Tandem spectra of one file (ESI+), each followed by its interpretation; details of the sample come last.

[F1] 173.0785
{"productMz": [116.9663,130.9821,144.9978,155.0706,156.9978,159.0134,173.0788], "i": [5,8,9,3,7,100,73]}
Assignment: Ion formula probably C6H14NaO4+. This ion alone may not settle the call. Retention 1279 s.

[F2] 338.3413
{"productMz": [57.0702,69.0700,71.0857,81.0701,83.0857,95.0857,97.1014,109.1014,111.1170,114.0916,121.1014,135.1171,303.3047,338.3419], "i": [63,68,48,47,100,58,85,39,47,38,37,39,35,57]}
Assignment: C22H44NO+; most likely C22H43NO as [M+H]+. No structure assigned. Class: Fatty Acyls. Confidence 0.95. Retention 1269 s.
Assigned peaks: 57.0702: C4H9+; 69.0700: C5H9+; 71.0857: C5H11+; 81.0701: C6H9+; 83.0857: C6H11+; 95.0857: C7H11+; 97.1014: C7H13+; 109.1014: C8H13+; 111.1170: C8H15+; 114.0916: C6H12NO+; 121.1014: C9H13+; 135.1171: C10H15+; 303.3047: C22H39+ (loss of H2O + NH3); 338.3419: precursor

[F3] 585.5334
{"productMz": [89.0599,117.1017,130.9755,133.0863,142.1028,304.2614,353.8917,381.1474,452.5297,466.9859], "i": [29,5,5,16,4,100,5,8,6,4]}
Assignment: Ion formula probably C36H70N2NaO2+. Confidence 0.57. Retention 1288 s.
Assigned peaks: 117.1017: C5H13N2O+; 304.2614: C18H35NNaO+

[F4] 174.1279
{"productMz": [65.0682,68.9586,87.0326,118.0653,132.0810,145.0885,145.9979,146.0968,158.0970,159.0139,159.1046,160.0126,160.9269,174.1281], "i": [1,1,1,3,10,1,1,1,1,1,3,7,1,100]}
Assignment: [M+H]+ of C12H15N; best candidate, uncertain: 2,2,4-Trimethyl-1,2-dihydroquinoline, CC1=CC(C)(C)Nc2ccccc21. Confidence 0.67. Retention 1293 s.
Possible structures for C12H15N [M+H]+ (probability): 0.67 2,2,4-Trimethyl-1,2-dihydroquinoline, CC1=CC(C)(C)Nc2ccccc21; 0.33 not listed
Assigned peaks: 118.0653: C8H8N+ (loss of C4H8); 132.0810: C9H10N+ (loss of C3H6); 145.0885: C10H11N+•; 146.0968: C10H12N+ (loss of C2H4); 158.0970: C11H12N+ (loss of CH4); 159.1046: C11H13N+•; 174.1281: precursor

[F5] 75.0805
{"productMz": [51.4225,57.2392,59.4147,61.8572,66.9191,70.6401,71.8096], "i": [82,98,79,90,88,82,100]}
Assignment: Composition C4H11O+; not identified further. This scan alone may not settle the call. Retention 1261 s.

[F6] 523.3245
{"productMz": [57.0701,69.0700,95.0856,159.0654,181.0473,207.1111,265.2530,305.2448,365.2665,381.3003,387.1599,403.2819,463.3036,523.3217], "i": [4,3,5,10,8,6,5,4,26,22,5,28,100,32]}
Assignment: C27H48NaO8+; most likely C27H48O8 as [M+Na]+. No structure assigned. Confidence 0.98. Retention 1275 s.
Possible structures for C27H48O8 [M+Na]+ (probability): 0.30 2,3-diacetyloxypropyl 12-acetyloxyoctadecanoate, CCCCCCC(CCCCCCCCCCC(=O)OCC(COC(C)=O)OC(C)=O)OC(C)=O; 0.13 1,3-diacetyloxypropan-2-yl 12-acetyloxyoctadecanoate, CCCCCCC(CCCCCCCCCCC(=O)OC(COC(C)=O)COC(C)=O)OC(C)=O; 0.10 CCCCCCCC(CCCCCCCCCC(=O)OCC(COC(C)=O)OC(C)=O)OC(C)=O; 0.05 2,3-diacetyloxypropyl 10-acetyloxyoctadecanoate, CCCCCCCCC(CCCCCCCCC(=O)OCC(COC(C)=O)OC(C)=O)OC(C)=O; 0.04 2,3-diacetyloxypropyl 3-acetyloxyoctadecanoate, CCCCCCCCCCCCCCCC(CC(=O)OCC(COC(C)=O)OC(C)=O)OC(C)=O; 0.38 not listed
Assigned peaks: 57.0701: C4H9+; 95.0856: C7H11+; 159.0654: C7H11O4+; 181.0473: C7H10NaO4+; 265.2530: C18H33O+; 365.2665: C20H38NaO4+; 381.3003: C23H41O4+; 403.2819: C23H40NaO4+; 463.3036: C25H44NaO6+ (loss of C2H4O2); 523.3217: precursor

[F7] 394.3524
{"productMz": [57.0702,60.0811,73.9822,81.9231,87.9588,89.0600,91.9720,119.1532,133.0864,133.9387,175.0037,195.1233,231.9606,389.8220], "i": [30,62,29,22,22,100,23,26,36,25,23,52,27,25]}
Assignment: Ion formula probably C21H48NO5+. Confidence 0.61. Retention 1258 s.
Assigned peaks: 57.0702: C4H9+; 195.1233: C8H19O5+

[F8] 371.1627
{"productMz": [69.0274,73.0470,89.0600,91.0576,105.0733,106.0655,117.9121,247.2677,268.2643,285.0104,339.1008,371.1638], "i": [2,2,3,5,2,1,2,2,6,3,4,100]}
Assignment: Small ions: 106.0655 C7H8N+, 89.0600 C4H9O2+. Often a marker: 89.0600 (polyethylene glycol unit); isomers are possible. No confident formula. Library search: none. Retention 1287 s.

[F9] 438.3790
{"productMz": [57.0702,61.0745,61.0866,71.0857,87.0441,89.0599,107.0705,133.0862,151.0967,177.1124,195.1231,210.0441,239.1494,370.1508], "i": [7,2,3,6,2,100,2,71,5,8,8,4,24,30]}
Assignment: C23H52NO6+; most likely C23H48O6 as [M+NH4]+. No structure assigned. Class: Organooxygen compounds. Confidence 0.88. Retention 1257 s.
Possible structures for C23H48O6 [M+NH4]+ (probability): 0.13 2-[2-[2-[2-(2-tridecoxyethoxy)ethoxy]ethoxy]ethoxy]ethanol, CCCCCCCCCCCCCOCCOCCOCCOCCOCCO; 0.08 CCCCCCCCCCCC(C)OCCOCCOCCOCCOCCO (in silico); 0.03 CCCCCCCC(CCCCC)OCCOCCOCCOCCOCCO; 0.76 not listed
Assigned peaks: 57.0702: C4H9+; 71.0857: C5H11+; 151.0967: C6H15O4+; 195.1231: C8H19O5+; 239.1494: C10H23O6+

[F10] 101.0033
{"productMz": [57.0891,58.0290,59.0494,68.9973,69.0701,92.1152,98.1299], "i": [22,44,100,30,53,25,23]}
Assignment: Ion formula probably C2H6NaOS+. This ion alone may not settle the call. Retention 1264 s.

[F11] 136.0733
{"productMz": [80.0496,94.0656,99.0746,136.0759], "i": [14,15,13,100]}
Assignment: Ion formula probably C6H11NNaO+. Confidence 0.54. Retention 1271 s.
Possible structures for C6H11NO [M+Na]+ (probability): 0.34 1-isocyano-2-methoxy-2-methylpropane, [C-]#[N+]CC(C)(C)OC; 0.66 not listed
Assigned peaks: 80.0496: C5H6N+ (loss of CH5NaO); 94.0656: C6H8N+ (loss of H3NaO)

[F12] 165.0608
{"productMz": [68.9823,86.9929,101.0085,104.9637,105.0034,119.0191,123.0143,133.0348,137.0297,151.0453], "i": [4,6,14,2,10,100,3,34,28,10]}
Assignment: Likely magnesium adduct ion: MgC4H13O5+. Confidence 0.94. Retention 1270 s.

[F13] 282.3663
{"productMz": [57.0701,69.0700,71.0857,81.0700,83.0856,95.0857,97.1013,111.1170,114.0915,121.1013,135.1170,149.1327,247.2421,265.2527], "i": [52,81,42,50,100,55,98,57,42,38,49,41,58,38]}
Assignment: Small ions: 81.0700 C6H9+, 71.0857 C5H11+, 69.0700 C5H9+, 57.0701 C4H9+. No confident formula. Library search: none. Retention 1290 s.

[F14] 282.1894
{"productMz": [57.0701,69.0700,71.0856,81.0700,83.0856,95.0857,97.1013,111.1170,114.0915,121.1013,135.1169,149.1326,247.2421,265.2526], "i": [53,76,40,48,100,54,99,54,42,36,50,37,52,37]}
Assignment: Small ions: 149.1326 C11H17+, 135.1169 C10H15+, 121.1013 C9H13+, 114.0915 C6H12NO+, 111.1170 C8H15+, 97.1013 C7H13+, 95.0857 C7H11+, 83.0856 C6H11+, 81.0700 C6H9+, 71.0856 C5H11+, 69.0700 C5H9+, 57.0701 C4H9+. Ranked ion formulas (unconfirmed): C16H28NOS+ (90% of fragment height). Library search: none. Retention 1290 s.

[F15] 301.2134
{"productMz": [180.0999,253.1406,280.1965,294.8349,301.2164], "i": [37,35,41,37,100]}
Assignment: Composition C18H30NaO2+; not identified further. This ion alone may not settle the call. Retention 1270 s.

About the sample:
MS platform: Q Exactive HF
Study design: Surface water samples from Luxembourgish rivers were collected roughly every four weeks and concentrated by solid-phase extraction. Extracts were screened for pharmaceuticals and their transformation products by non-target LC-HRMS. The design allows comparison of sampling year and month.
Sample: setting: river, Luxembourg monitoring; material: river surface water; extract: solid-phase extraction (HLB disk), acetonitrile/water 10:90; method: LC-HRMS Q Exactive HF, positive mode
Data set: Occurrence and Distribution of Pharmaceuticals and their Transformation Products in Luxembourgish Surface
